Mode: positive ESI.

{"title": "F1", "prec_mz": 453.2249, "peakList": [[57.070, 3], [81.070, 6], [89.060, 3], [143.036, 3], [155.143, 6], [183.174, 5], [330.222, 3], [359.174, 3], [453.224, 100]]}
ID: Tentative composition C25H34NaO6+. Another ion of the same compound would help confirm this. Confidence 0.71. Retention 19.8 min. Collision energy 23.
Fragment ions: 453.224 precursor; 183.174 C12H23O+; 155.143 C10H19O+; 81.070 C6H9+; 57.070 C4H9+

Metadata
Sample origin: Homo sapiens
Instrument: Thermo Orbitrap Exploris 240
Preparation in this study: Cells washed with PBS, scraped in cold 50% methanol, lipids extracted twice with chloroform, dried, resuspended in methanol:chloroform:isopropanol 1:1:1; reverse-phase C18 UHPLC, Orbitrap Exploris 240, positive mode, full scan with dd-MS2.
Material: cultured fibroblast cells
Time: 24 hours post infection
Strain: HFF-hTERT fibroblasts
Treatment: HCMV infection (TB40/E-GFP)
Project: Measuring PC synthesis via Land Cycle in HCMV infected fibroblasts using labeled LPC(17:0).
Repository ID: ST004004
